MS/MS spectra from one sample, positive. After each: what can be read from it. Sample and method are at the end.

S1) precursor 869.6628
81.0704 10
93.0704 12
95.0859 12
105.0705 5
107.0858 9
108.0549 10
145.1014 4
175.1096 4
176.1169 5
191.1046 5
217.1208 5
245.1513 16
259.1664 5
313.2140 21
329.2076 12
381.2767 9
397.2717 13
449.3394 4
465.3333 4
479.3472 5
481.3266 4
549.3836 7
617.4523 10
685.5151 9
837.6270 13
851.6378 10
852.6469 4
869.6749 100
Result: Fragments with one fitting formula: 95.0859 C7H11+, 93.0704 C7H9+, 81.0704 C6H9+. tR 8.8 min.

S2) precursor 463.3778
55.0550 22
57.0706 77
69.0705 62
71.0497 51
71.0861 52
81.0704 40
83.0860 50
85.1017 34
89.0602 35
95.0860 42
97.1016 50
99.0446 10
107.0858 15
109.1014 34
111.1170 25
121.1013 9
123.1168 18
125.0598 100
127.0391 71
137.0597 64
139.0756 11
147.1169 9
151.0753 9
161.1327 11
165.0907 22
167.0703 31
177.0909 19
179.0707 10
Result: Fragments with one fitting formula: 127.0391 C6H7O3+, 125.0598 C7H9O2+, 57.0706 C4H9+. tR 8.8 min.

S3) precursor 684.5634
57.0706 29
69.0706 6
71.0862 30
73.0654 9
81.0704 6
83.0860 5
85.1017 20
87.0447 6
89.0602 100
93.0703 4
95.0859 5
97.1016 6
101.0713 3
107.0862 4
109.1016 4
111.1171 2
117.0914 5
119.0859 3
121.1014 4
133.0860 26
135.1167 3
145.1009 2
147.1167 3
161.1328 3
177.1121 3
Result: Fragments with one fitting formula: 89.0602 C4H9O2+, 71.0862 C5H11+, 57.0706 C4H9+. Often a marker: 89.0602 (polyethylene glycol unit); isomers are possible. tR 8.9 min.

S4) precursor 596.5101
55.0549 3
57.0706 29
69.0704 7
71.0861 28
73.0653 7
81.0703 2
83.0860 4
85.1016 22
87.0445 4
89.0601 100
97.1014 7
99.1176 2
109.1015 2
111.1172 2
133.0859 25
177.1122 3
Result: Fragments with one fitting formula: 89.0601 C4H9O2+, 71.0861 C5H11+, 57.0706 C4H9+. Often a marker: 89.0601 (polyethylene glycol unit); isomers are possible. tR 8.8 min.

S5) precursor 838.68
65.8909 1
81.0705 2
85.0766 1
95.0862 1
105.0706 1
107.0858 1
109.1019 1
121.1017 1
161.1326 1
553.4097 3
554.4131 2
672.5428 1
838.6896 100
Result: Fragments with one fitting formula: 107.0858 C8H11+, 95.0862 C7H11+, 81.0705 C6H9+. tR 8.8 min.

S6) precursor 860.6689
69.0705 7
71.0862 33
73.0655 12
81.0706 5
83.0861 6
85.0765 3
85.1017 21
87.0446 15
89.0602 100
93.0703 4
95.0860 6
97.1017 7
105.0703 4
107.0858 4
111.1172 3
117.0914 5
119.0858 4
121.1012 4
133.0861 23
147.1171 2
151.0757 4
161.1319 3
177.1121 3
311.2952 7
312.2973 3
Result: Fragments with one fitting formula: 89.0602 C4H9O2+, 85.1017 C6H13+, 71.0862 C5H11+. Often a marker: 89.0602 (polyethylene glycol unit); isomers are possible. tR 8.8 min.

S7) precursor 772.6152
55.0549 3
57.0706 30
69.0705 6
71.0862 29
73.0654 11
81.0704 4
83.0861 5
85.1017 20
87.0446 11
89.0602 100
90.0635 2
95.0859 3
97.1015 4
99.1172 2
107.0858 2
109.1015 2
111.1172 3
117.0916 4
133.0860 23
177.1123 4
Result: Fragments with one fitting formula: 89.0602 C4H9O2+, 71.0862 C5H11+, 57.0706 C4H9+. Often a marker: 89.0602 (polyethylene glycol unit); isomers are possible. tR 8.8 min.

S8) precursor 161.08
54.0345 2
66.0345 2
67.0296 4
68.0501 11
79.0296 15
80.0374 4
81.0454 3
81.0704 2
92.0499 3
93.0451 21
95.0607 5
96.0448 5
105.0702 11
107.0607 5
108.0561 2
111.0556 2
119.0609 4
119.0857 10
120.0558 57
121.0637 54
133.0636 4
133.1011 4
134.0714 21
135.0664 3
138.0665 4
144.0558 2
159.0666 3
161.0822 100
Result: Fragments with one fitting formula: 93.0451 C5H5N2+, 79.0296 C4H3N2+, 68.0501 C4H6N+. tR 8.8 min.

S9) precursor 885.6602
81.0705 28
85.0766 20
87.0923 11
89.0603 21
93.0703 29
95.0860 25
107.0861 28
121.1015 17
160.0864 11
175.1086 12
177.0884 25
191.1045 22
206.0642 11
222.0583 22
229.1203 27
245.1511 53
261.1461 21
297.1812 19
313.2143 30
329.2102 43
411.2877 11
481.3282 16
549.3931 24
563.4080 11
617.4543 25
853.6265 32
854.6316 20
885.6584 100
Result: Fragments with one fitting formula: 107.0861 C8H11+, 93.0703 C7H9+, 81.0705 C6H9+. tR 8.8 min.

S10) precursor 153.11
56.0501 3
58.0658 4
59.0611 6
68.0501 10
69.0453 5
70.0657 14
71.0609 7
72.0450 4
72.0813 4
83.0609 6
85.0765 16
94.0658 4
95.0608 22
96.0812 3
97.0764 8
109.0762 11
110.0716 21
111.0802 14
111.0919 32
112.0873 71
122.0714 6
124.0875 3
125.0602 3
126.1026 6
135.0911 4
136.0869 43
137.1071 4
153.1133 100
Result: Fragments with one fitting formula: 85.0765 C4H9N2+, 71.0609 C3H7N2+, 70.0657 C4H8N+. Often a marker: 70.0657 (proline immonium); isomers are possible. tR 8.8 min.

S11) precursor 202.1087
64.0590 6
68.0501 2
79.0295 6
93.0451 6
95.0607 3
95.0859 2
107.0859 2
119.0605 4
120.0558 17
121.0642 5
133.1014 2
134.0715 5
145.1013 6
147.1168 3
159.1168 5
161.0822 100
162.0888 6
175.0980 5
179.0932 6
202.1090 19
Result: Fragments with one fitting formula: 161.0822 C8H9N4+, 120.0558 C6H6N3+, 93.0451 C5H5N2+. tR 8.8 min.

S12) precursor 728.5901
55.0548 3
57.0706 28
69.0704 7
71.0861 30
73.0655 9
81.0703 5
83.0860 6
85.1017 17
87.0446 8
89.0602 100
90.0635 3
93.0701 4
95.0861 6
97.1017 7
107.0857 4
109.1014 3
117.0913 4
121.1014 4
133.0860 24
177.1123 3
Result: Fragments with one fitting formula: 89.0602 C4H9O2+, 71.0861 C5H11+, 57.0706 C4H9+. Often a marker: 89.0602 (polyethylene glycol unit); isomers are possible. tR 8.8 min.

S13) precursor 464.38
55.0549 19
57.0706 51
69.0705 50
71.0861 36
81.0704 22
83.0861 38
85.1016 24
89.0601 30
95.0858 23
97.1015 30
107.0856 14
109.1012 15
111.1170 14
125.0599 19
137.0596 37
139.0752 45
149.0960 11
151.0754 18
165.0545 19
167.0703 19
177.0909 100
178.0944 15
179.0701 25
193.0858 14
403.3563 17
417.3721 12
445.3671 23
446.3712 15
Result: Best ion formula, uncertain: C29H51O4+. The selected precursor is its M+1 isotope peak. Estimated probability 0.55. tR 8.8 min.

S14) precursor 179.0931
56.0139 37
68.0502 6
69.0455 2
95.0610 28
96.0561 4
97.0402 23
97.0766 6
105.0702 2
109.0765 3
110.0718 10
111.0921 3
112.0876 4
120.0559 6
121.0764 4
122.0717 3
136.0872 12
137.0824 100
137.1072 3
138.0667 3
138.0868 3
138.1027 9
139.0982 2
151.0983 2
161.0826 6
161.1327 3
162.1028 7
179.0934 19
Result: Fragments with one fitting formula: 137.0824 C6H9N4+, 97.0402 C4H5N2O+, 95.0610 C5H7N2+. tR 8.8 min.

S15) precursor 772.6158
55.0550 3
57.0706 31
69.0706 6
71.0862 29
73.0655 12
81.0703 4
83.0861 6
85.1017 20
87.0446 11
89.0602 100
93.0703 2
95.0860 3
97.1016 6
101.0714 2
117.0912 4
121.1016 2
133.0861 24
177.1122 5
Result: Fragments with one fitting formula: 89.0602 C4H9O2+, 71.0862 C5H11+, 57.0706 C4H9+. Often a marker: 89.0602 (polyethylene glycol unit); isomers are possible. tR 8.9 min.

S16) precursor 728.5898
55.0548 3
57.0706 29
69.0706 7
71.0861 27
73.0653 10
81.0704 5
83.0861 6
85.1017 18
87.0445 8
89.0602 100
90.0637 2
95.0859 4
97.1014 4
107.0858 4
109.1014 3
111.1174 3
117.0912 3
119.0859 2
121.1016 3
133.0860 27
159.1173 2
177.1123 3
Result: Fragments with one fitting formula: 89.0602 C4H9O2+, 71.0861 C5H11+, 57.0706 C4H9+. Often a marker: 89.0602 (polyethylene glycol unit); isomers are possible. tR 8.8 min.

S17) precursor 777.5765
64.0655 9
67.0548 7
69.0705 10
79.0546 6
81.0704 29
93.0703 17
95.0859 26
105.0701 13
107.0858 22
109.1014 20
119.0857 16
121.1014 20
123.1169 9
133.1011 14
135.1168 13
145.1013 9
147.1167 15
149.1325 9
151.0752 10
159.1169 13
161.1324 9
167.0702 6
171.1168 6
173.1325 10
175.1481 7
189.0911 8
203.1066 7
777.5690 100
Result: Fragments with one fitting formula: 107.0858 C8H11+, 95.0859 C7H11+, 81.0704 C6H9+. tR 8.8 min.

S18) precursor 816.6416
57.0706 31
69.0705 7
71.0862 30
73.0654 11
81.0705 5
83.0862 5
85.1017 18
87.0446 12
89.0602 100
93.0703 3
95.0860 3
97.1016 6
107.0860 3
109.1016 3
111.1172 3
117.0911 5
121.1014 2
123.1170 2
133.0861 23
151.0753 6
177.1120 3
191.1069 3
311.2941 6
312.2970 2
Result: Fragments with one fitting formula: 89.0602 C4H9O2+, 71.0862 C5H11+, 57.0706 C4H9+. Often a marker: 89.0602 (polyethylene glycol unit); isomers are possible. tR 8.8 min.

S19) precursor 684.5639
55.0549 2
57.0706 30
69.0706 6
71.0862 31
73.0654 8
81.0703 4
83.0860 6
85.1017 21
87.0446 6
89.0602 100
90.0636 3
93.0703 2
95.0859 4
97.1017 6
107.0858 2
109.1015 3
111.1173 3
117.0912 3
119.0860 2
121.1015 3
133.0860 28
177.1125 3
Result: Fragments with one fitting formula: 89.0602 C4H9O2+, 71.0862 C5H11+, 57.0706 C4H9+. Often a marker: 89.0602 (polyethylene glycol unit); isomers are possible. tR 8.8 min.

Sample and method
Source: Euphorbiaceae
MS platform: Q-Exactive Plus
Preparation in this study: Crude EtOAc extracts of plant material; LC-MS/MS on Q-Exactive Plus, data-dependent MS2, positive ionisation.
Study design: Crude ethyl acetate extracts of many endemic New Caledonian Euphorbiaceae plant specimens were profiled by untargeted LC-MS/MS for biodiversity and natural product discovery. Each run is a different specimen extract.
This injection: setting: New Caledonia; method: Q-Exactive Plus, ddMS2, positive mode; extract: ethyl acetate; material: plant crude extract
Study: New Caledonian Euphorbiaceae part2
